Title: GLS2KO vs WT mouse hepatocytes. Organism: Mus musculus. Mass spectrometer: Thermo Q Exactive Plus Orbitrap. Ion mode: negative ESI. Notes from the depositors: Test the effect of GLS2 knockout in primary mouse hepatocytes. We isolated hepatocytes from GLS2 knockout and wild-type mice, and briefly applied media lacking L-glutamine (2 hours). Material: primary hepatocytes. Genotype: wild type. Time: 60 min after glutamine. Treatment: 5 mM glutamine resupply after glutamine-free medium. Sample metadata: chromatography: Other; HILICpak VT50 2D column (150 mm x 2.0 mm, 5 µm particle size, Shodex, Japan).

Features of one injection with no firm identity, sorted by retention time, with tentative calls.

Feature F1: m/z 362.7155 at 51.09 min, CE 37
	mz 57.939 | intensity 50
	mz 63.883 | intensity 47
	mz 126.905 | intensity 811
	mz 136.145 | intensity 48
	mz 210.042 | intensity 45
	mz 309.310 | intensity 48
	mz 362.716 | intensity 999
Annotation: Reads as inorganic or metal-containing ion. Estimated probability 0.65.

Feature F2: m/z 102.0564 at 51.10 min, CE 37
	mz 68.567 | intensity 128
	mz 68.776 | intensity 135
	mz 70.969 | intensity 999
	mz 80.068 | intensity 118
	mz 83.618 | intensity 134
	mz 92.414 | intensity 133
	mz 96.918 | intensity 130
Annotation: Composition C4H8NO2-; not identified further. Some main peaks are unassigned, so the spectrum may be mixed.

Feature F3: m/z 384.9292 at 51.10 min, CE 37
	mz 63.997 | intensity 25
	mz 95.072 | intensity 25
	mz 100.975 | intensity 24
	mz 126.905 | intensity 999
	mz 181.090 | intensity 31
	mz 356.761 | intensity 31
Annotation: Reads as inorganic or metal-containing ion. Estimated probability 0.65.

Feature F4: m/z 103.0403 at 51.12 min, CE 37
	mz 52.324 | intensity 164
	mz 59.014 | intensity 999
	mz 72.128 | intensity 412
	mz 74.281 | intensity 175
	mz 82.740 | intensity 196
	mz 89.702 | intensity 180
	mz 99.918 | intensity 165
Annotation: Composition C4H7O3-; not identified further. This scan alone may not settle the call.

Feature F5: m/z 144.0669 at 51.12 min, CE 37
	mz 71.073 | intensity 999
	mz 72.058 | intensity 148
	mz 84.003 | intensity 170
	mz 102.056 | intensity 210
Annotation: C6H10NO3-; most likely C6H11NO3 as [M-H]-. No structure assigned.

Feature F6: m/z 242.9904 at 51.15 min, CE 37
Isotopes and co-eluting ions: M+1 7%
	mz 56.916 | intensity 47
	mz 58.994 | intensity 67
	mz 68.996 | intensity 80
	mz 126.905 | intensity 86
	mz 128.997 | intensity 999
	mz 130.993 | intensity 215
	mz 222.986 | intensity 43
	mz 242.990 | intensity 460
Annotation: Best ion formula, uncertain: C5H2F7O3-. Some main peaks are unassigned, so the spectrum may be mixed.

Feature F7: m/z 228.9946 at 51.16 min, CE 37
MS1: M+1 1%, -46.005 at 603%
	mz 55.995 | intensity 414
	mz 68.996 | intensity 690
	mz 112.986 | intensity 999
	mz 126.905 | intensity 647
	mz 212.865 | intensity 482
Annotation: Best ion formula, uncertain: C4H3F6O4-. Estimated probability 0.90.
Assigned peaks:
  112.986 C2F3O2-
  68.996 CF3-

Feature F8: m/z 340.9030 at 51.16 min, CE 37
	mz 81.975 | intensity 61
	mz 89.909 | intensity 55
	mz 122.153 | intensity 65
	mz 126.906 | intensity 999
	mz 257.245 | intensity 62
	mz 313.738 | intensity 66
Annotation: Reads as inorganic or metal-containing ion. Estimated probability 0.65.

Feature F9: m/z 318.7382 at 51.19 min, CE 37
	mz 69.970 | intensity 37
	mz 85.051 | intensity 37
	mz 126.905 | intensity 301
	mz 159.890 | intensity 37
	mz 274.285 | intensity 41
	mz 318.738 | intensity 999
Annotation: Reads as inorganic or metal-containing ion. Estimated probability 0.65.

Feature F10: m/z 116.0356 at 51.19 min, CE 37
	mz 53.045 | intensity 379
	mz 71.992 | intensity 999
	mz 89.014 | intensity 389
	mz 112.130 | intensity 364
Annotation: Best ion formula, uncertain: C4H6NO3-. Some main peaks are unassigned, so the spectrum may be mixed.

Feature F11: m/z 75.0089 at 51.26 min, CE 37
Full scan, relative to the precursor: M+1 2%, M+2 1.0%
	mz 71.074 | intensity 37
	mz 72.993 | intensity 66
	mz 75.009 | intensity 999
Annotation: Composition C2H3O3-; not identified further.

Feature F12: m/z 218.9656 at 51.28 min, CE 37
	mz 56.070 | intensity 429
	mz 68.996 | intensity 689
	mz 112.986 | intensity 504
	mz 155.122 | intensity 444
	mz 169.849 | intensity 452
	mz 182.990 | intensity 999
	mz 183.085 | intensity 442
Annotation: Composition C3H2ClF6O2-; not identified further. Another ion of the same compound would help confirm this.

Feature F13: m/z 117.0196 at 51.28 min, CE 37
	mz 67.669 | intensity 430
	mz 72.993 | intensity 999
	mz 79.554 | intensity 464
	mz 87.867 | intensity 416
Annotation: Composition C4H5O4-; not identified further. This scan alone may not settle the call. Some main peaks are unassigned, so the spectrum may be mixed.

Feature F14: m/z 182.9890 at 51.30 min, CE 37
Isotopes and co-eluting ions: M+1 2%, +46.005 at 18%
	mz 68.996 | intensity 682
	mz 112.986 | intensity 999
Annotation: Composition C3HF6O2-; not identified further. Class: Organooxygen compounds. Estimated probability 0.99.
Assigned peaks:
  112.986 C2F3O2-
  68.996 CF3-

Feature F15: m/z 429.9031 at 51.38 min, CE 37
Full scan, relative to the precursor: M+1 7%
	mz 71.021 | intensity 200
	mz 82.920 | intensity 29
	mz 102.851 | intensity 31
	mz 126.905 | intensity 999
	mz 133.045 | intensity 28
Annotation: Reads as inorganic or metal-containing ion. Estimated probability 0.65.

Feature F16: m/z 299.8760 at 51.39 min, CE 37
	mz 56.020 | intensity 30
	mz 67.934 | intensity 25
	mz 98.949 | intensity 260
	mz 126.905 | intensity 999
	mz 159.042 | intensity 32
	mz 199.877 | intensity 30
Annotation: Reads as inorganic or metal-containing ion. Estimated probability 0.65.

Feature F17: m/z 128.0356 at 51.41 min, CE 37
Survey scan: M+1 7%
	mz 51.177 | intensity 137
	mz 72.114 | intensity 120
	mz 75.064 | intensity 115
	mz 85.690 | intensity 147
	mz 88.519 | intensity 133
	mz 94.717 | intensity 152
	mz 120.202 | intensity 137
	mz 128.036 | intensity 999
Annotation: Best ion formula, uncertain: C5H6NO3-. This scan alone may not settle the call.

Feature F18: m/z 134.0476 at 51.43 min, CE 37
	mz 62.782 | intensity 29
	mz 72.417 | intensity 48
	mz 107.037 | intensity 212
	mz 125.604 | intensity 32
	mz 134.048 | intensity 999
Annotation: Tentatively Adenine, Nc1nc[nH]c2ncnc1-2 (C5H5N5, [M-H]-). This scan alone may not settle the call. Estimated probability 0.64.
Possible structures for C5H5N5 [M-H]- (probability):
  64% Adenine, Nc1nc[nH]c2ncnc1-2
  5% 3H-imidazo[4,5-b]pyrazin-5-amine, Nc1cnc2nc[nH]c2n1
  4% 2-Aminopurine, Nc1ncc2[nH]cnc2n1
  4% 4-amino-1H-imidazole-5-carboximidoyl isocyanide, [C-]#[N+]C(=N)c1[nH]cnc1N
  23% other
Assigned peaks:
  134.048 C5H4N5- (precursor)
  107.037 C4H3N4-

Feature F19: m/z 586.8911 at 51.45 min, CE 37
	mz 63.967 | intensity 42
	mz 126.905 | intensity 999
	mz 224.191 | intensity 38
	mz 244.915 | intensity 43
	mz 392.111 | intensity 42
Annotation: Reads as inorganic or metal-containing ion. Estimated probability 0.65.

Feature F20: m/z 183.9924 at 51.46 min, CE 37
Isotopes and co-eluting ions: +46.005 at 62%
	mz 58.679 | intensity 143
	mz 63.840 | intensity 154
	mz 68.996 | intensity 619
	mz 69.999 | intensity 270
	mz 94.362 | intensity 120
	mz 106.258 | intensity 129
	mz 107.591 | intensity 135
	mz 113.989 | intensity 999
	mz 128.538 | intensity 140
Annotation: Composition C3HF6O2-; not identified further. What was isolated is the M+1 isotope of that ion.

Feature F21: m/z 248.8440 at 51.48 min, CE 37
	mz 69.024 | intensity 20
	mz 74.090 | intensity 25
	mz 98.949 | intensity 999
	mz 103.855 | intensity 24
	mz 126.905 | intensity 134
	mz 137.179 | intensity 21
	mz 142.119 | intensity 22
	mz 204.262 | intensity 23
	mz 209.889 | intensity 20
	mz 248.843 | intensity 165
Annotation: Reads as inorganic or metal-containing ion. Estimated probability 0.65.

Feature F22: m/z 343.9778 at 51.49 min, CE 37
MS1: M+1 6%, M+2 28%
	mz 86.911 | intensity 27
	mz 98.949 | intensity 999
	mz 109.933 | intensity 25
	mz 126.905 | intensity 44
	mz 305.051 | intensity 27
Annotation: Reads as inorganic or metal-containing ion. Estimated probability 0.65.

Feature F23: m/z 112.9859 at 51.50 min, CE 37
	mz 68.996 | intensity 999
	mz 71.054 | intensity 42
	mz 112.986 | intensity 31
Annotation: Tentatively Trifluoroacetic acid, O=C(O)C(F)(F)F (C2HF3O2, [M-H]-). Class: Carboxylic acids and derivatives. Estimated probability 0.54.
Possible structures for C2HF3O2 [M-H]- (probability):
  54% Trifluoroacetic acid, O=C(O)C(F)(F)F
  10% 2,2-difluoro-2-hydroxyacetyl fluoride, O=C(F)C(O)(F)F
  4% 3,3,4-trifluorodioxetane, FC1OOC1(F)F
  32% other
Assigned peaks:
  112.986 C2F3O2- (precursor)
  68.996 CF3-

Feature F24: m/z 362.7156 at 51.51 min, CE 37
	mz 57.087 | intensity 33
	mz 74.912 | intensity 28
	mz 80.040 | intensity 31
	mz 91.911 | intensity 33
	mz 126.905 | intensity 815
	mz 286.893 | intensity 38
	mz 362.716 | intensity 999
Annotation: Reads as inorganic or metal-containing ion. Estimated probability 0.65.

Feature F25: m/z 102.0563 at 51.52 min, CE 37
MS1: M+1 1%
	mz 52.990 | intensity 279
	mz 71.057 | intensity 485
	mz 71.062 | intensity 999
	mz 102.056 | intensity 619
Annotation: Composition C4H8NO2-; not identified further. Some main peaks are unassigned, so the spectrum may be mixed.

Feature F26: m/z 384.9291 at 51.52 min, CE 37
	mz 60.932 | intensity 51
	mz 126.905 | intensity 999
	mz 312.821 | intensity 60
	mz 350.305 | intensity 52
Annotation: Reads as inorganic or metal-containing ion. Estimated probability 0.65.

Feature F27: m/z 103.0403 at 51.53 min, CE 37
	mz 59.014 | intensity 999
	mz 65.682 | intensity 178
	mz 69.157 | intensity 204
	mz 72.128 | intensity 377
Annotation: Composition C4H7O3-; not identified further. This scan alone may not settle the call. Estimated probability 0.98.
Assigned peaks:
  59.014 C2H3O2-

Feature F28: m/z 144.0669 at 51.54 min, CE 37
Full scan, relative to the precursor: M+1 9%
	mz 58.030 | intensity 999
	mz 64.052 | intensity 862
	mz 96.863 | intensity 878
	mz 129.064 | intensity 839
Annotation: C6H10NO3-; most likely C6H11NO3 as [M-H]-. No structure assigned.

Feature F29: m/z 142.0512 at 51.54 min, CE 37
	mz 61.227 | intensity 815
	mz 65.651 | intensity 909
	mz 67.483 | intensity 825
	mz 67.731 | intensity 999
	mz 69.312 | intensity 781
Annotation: Composition C6H8NO3-; not identified further. Another ion of the same compound would help confirm this. Some main peaks are unassigned, so the spectrum may be mixed.

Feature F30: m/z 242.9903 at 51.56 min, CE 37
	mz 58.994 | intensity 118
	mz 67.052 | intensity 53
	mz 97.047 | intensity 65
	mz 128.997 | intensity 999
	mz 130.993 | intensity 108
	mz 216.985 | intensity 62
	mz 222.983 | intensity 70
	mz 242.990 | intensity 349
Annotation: Best ion formula, uncertain: C5H2F7O3-. Some main peaks are unassigned, so the spectrum may be mixed.

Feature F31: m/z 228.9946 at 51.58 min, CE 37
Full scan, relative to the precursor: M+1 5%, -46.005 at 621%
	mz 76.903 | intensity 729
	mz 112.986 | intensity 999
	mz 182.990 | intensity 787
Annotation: Best ion formula, uncertain: C4H3F6O4-. Estimated probability 0.83.
Assigned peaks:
  182.990 C3HF6O2-
  112.986 C2F3O2-

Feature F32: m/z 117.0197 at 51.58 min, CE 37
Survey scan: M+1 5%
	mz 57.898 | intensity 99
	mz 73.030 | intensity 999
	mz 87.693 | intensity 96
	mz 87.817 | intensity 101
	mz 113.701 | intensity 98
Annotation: C4H5O4-; most likely C4H6O4 as [M-H]-. No structure assigned. This scan alone may not settle the call. Estimated probability 0.83.
Possible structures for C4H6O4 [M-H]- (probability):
  32% Succinic acid, O=C(O)CCC(=O)O
  5% CC(O)C(=O)C(=O)O
  5% Methylmalonic acid, CC(C(=O)O)C(=O)O
  58% other
Assigned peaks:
  73.030 C3H5O2-

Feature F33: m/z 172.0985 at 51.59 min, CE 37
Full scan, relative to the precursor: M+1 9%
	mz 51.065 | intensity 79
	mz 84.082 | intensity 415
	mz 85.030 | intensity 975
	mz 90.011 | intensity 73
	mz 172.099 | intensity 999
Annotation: C8H14NO3-; most likely C8H15NO3 as [M-H]-. No structure assigned. Estimated probability 0.83.
Assigned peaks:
  172.099 C8H14NO3- (precursor)
  85.030 C4H5O2-
  84.082 C5H10N-

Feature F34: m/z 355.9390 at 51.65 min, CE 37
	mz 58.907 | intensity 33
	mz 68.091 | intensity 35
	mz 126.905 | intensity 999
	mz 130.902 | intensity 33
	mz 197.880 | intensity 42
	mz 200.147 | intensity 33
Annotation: Reads as inorganic or metal-containing ion. Estimated probability 0.65.
